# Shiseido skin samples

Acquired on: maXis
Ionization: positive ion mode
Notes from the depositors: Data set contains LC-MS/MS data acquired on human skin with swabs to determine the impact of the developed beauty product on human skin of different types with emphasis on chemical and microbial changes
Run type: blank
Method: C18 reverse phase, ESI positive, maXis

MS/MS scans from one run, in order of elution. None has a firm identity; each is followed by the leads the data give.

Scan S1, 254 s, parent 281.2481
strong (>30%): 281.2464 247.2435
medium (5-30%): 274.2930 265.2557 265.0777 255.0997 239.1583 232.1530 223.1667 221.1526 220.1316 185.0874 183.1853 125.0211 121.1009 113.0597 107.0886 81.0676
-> Tentative composition C18H33O2+.

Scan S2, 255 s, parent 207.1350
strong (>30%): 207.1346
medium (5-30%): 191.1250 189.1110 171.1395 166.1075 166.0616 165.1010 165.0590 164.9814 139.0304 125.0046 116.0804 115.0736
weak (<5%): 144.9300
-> The ion is C11H20NaO2+. This ion alone may not settle the call.

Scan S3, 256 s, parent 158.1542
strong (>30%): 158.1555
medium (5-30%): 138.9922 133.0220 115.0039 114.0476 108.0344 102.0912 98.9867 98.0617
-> Tentative composition C9H20NO+. A better scan would help confirm this.

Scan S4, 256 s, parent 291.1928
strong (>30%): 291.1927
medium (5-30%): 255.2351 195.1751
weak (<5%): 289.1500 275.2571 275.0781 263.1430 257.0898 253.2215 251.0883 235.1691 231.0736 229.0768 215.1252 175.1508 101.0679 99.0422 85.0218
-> Tentative composition C16H28NaO3+. This ion alone may not settle the call.

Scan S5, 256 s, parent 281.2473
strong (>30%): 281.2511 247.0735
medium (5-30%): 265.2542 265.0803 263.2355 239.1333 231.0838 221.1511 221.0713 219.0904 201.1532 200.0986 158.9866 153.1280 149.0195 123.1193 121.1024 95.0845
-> Tentative composition C18H33O2+. Much of the strong signal is not assigned to this ion.

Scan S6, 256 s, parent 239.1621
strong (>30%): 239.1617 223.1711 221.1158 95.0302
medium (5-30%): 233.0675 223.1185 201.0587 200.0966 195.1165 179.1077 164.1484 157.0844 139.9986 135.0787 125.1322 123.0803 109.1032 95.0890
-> Low-mass fragments fit 125.1322 C9H17+, 109.1032 C8H13+. No formula scored well. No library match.

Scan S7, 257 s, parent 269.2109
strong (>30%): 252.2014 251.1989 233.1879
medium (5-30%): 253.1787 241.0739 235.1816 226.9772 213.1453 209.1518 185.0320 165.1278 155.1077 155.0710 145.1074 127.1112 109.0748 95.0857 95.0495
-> Tentative composition C16H29O3+. Confidence 0.57.
Peak formulas, by exact mass: 95.0495 = C6H7O+ | 95.0857 = C7H11+ | 127.1112 = C8H15O+ | 155.0710 = C8H11O3+ | 155.1077 = C9H15O2+ | 165.1278 = C11H17O+ | 209.1518 = C13H21O2+ loss of C3H8O | 233.1879 = C16H25O+ loss of 2 H2O | 251.1989 = C16H27O2+ loss of H2O | 253.1787 = C15H25O3+ loss of CH4

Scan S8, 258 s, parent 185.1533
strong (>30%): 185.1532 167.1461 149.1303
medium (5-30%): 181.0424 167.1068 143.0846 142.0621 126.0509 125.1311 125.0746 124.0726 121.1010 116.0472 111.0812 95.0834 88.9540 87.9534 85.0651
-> The ion is C11H21O2+.

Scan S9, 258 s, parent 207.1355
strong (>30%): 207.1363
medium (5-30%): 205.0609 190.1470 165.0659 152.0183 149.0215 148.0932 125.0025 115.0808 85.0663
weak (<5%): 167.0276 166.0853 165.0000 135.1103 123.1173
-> The ion is C11H20NaO2+. This ion alone may not settle the call.

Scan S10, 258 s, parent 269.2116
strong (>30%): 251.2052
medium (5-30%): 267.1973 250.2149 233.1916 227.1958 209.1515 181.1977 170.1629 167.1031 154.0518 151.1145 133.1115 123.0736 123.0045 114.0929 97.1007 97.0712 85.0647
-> Tentative composition C16H29O3+. Much of the strong signal is not assigned to this ion.

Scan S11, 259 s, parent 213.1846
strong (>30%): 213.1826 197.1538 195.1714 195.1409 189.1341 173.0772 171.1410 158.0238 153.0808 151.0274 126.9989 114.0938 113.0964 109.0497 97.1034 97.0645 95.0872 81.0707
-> Tentative composition C13H25O2+.

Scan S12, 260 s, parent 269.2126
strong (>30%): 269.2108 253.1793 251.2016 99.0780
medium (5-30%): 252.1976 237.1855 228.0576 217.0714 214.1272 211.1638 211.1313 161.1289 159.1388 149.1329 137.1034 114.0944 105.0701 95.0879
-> Tentative composition C16H29O3+. Confidence 0.73.
Peak formulas, by exact mass: 105.0701 = C8H9+ | 149.1329 = C11H17+ | 159.1388 = C9H19O2+ | 211.1313 = C12H19O3+ loss of C4H10 | 237.1855 = C15H25O2+ loss of CH4O | 251.2016 = C16H27O2+ loss of H2O | 253.1793 = C15H25O3+ loss of CH4 | 269.2108 = precursor

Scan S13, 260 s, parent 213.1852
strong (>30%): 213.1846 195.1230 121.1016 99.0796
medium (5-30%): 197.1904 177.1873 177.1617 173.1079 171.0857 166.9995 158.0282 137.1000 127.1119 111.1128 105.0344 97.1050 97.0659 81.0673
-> Ion C13H25O2+, likely [M+H]+ of C13H24O2; structure open.

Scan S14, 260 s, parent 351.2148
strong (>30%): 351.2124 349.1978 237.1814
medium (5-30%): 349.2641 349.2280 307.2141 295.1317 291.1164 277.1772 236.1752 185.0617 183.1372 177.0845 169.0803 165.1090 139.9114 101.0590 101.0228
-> Tentative composition C18H32NaO5+. The call may need more than this one scan.

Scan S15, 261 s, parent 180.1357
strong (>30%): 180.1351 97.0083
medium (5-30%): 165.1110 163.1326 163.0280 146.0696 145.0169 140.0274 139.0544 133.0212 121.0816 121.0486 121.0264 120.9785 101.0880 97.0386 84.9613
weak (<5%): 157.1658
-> Tentative composition C9H19NNaO+. This ion alone may not settle the call.

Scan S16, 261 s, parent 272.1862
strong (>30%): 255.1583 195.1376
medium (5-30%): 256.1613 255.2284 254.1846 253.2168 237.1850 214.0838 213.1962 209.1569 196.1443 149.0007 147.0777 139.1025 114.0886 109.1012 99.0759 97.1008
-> Tentative composition C14H26NO4+.

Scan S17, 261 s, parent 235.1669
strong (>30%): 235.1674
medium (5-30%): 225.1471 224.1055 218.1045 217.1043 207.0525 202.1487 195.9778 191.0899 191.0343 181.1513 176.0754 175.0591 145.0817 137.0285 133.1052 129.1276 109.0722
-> Tentative composition C13H24NaO2+. This ion alone may not settle the call.

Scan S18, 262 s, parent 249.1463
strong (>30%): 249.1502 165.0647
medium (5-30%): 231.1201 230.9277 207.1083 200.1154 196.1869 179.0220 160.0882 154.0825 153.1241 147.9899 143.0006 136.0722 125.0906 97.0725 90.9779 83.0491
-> No formula scored well. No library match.

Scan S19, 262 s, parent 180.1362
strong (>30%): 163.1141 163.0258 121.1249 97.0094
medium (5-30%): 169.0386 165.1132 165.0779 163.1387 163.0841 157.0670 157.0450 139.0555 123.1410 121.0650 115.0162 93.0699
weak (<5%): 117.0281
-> Tentative composition C9H19NNaO+. This ion alone may not settle the call. Much of the strong signal is not assigned to this ion.

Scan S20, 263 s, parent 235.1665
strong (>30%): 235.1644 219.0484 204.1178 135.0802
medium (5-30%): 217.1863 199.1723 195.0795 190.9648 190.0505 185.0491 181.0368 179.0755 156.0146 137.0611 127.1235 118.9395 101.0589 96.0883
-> Tentative composition C13H24NaO2+. This ion alone may not settle the call. Much of the strong signal is not assigned to this ion.

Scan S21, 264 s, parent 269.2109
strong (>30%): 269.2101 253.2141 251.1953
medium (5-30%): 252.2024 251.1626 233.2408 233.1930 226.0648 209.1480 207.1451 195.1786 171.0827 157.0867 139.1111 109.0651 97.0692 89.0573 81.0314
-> Tentative composition C16H29O3+. Much of the strong signal is not assigned to this ion.

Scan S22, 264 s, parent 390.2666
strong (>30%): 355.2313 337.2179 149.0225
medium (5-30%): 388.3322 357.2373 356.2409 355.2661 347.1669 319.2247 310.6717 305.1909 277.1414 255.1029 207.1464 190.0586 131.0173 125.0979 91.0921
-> Tentative composition C23H36NO4+. Confidence 0.54.
Peak formulas, by exact mass: 125.0979 = C8H13O+ | 149.0225 = C8H5O3+ | 277.1414 = C16H21O4+ | 305.1909 = C22H25O+ loss of CH11NO3 | 319.2247 = C20H31O3+ loss of C3H5NO | 337.2179 = C23H29O2+ loss of 2 H2O + NH3 | 355.2313 = C23H31O3+ loss of H2O + NH3

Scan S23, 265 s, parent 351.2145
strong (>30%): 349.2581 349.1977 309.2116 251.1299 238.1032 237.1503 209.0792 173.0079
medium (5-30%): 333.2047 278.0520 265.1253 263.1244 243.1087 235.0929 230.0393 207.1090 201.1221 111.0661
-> Losses from the precursor: H2O to 333.2047. Candidate ion formulas, none certain: C15H31N2O7+ (77% of fragment height). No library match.

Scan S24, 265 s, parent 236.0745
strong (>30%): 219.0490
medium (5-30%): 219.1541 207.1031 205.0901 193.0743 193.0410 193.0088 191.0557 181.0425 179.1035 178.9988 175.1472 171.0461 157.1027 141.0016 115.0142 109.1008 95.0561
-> Losses from the precursor: NH3 to 219.0490. Candidate ion formulas, none certain: C12H14NO2S+ (32% of fragment height). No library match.

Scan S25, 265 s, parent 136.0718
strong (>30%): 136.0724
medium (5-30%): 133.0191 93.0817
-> Tentative composition C6H11NNaO+. This ion alone may not settle the call.
